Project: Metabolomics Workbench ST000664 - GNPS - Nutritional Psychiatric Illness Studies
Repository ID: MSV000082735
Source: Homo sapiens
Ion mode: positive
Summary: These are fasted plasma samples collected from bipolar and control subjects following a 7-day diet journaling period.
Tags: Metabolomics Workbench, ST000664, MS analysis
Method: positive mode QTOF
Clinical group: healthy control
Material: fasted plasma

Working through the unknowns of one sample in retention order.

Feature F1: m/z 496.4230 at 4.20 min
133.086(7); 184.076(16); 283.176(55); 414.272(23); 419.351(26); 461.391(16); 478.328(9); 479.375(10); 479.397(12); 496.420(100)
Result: Losses from the precursor: NH3 to 479.397, H2O + NH3 to 461.391. Formula: undetermined. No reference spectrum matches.

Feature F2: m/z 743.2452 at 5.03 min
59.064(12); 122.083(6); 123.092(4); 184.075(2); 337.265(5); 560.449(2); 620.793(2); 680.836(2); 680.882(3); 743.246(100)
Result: By mass alone: 123.092 C7H11N2+. Formula: undetermined. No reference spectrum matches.

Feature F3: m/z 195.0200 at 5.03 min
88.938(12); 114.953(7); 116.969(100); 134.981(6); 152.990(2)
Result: Reads as inorganic or metal-containing ion. (p = 0.80)

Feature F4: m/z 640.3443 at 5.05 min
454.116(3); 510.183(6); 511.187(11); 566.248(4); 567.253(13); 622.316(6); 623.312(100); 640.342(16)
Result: Candidate ion formulas, none certain: C36H50NO9+ (score 0.10, explains 66%). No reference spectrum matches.

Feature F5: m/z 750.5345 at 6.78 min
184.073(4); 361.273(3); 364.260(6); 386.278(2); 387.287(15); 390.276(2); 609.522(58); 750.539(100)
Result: Ion formula C43H77NO7P+; adduct and structure open.

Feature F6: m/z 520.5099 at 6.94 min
211.201(2); 236.238(8) <C16H30N+>; 252.268(8) <C17H34N+>; 264.268(78) <C18H34N+>; 282.280(13) <C18H36NO+>; 490.505(2); 502.489(14); 502.508(10); 520.508(100) <C34H66NO2+ precursor>
Result: Tentatively the lipid Cer 34:1;O2 (C34H67NO3, [M+H-H2O]+). (p = 0.68)

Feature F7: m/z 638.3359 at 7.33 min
223.051(3); 271.204(3); 279.114(5); 335.179(5); 453.117(4); 509.184(25) <C25H35O7P2+ (loss of C8H19N)>; 565.243(17); 621.308(100) <C33H51O7P2+ (loss of NH3)>; 638.333(14) <C33H54NO7P2+ precursor>
Result: Best ion formula, uncertain: C33H54NO7P2+. (p = 0.59).
Chance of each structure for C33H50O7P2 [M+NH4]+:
CC(C)(C)c1ccc(OP2OCC3(CO2)COP(=O)(Oc2ccc(C(C)(C)C)cc2C(C)(C)C)OC3)c(C(C)(C)C)c1, p=0.39
none of these, p=0.61

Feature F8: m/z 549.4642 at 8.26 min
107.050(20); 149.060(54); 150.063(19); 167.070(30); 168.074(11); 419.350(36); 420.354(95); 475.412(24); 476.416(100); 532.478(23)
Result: By mass alone: 107.050 C7H7O+. Formula: undetermined. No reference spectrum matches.

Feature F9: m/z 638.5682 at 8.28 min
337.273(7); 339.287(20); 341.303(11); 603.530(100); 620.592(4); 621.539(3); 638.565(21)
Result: Ion formula C39H76NO5+; adduct and structure open. This scan alone may not settle the call.

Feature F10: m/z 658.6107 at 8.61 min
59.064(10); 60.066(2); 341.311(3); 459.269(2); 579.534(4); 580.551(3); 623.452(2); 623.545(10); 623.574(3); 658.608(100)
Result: Best ion formula, uncertain: C41H81NNaO3+. This ion alone may not settle the call.

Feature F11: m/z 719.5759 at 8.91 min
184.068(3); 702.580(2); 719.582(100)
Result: Ion formula C42H80NaO7+; adduct and structure open. This ion alone may not settle the call.

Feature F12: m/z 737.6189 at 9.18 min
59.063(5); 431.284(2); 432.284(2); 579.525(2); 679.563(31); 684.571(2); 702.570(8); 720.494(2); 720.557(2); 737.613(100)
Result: Candidate ion formulas, none certain: C40H86N2O7P+ (score 0.09, explains 54%). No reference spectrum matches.

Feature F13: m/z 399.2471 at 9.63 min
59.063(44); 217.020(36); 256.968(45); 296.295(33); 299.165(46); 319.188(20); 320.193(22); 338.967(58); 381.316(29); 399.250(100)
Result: Best ion formula, uncertain: C18H40O7P+.

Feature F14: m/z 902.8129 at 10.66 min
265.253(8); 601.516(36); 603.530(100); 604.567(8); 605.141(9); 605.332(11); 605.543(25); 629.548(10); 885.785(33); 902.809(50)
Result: Ion formula C57H108NO6+; adduct and structure open.

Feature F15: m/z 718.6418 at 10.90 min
147.118(3); 161.131(3); 175.148(2); 243.212(2); 369.350(100) <C27H45+>; 397.382(40) <C29H49+>; 701.624(3); 718.646(48) <C49H84NO2+ precursor>
Result: Probably CE 22:4, C49H80O2, as [M+NH4]+. (p = 0.71)

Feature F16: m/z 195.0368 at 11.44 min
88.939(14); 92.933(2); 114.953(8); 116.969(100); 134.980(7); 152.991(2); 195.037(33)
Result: Reads as inorganic or metal-containing ion. (p = 0.80)

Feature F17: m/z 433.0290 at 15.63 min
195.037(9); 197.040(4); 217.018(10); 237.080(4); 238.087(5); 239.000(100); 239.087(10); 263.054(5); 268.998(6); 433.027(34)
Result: Candidate ion formulas, none certain: C13H15N4O9P2+ (score 0.12, explains 93%). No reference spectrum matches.

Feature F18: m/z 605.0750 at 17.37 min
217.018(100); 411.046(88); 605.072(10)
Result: Candidate ion formulas, none certain: C18H27N2O17P2+ (score 0.15, explains 82%). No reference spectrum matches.
